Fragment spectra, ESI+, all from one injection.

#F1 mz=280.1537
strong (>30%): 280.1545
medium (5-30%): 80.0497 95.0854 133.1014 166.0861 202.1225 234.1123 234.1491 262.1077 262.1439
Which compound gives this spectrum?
Low-mass fragments fit 133.1014 C10H13+, 95.0854 C7H11+, 80.0497 C5H6N+. Formula: undetermined. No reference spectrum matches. tR 4.1 min.

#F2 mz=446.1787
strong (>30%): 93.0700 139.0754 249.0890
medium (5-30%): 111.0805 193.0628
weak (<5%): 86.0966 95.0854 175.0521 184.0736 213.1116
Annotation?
Low-mass fragments fit 111.0805 C7H11O+, 93.0700 C7H9+. Formula: undetermined. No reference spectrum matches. tR 4.2 min.

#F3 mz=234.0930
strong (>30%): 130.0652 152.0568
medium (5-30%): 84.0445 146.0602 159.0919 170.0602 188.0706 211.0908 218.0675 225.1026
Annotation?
Low-mass fragments fit 159.0919 C10H11N2+, 130.0652 C9H8N+, 84.0445 C4H6NO+. Often a marker: 159.0919 (tryptophan immonium), 130.0652 (indole methylene); isomers are possible. Formula: undetermined. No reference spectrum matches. tR 3.7 min.

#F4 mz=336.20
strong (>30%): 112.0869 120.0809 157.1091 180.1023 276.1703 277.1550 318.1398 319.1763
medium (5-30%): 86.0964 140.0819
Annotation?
Low-mass fragments fit 140.0819 C6H10N3O+, 120.0809 C8H10N+, 112.0869 C5H10N3+, 86.0964 C5H12N+. Often a marker: 120.0809 (phenylalanine immonium), 86.0964 (leucine or isoleucine immonium); isomers are possible. Formula: undetermined. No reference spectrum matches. tR 2.8 min.

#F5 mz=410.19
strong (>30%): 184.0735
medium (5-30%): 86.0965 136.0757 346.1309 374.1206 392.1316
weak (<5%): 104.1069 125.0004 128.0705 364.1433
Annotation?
Low-mass fragments fit 136.0757 C8H10NO+, 86.0965 C5H12N+. Formula: undetermined. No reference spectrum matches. tR 3.7 min.

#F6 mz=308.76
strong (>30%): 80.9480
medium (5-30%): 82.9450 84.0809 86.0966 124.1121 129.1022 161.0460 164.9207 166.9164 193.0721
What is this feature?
Low-mass fragments fit 86.0966 C5H12N+, 84.0809 C5H10N+. Often a marker: 84.0809 (lysine or pipecolate immonium); isomers are possible. Formula: undetermined. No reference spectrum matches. tR 0.6 min.

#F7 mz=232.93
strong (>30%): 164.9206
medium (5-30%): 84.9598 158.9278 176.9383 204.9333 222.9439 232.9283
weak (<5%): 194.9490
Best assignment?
Reads as inorganic or metal-containing ion. tR 0.6 min.

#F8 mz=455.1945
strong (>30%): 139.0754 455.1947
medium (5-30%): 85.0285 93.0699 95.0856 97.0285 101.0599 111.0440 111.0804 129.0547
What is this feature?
Low-mass fragments fit 129.0547 C6H9O3+, 111.0804 C7H11O+, 111.0440 C6H7O2+, 101.0599 C5H9O2+, 97.0285 C5H5O2+, 95.0856 C7H11+, 93.0699 C7H9+, 85.0285 C4H5O2+. Formula: undetermined. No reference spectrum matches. tR 1.1 min.

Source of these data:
Source given for the study: environmental samples
Mass spectrometer: Q Exactive
Study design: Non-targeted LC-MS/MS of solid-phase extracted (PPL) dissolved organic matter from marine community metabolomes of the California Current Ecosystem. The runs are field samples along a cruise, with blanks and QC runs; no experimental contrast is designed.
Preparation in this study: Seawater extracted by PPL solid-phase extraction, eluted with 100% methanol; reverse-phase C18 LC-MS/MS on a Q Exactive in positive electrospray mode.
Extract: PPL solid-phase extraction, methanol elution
Material: seawater dissolved organic matter
Latitude and longitude as deposited: 34.85 N, 121.55 W
Method: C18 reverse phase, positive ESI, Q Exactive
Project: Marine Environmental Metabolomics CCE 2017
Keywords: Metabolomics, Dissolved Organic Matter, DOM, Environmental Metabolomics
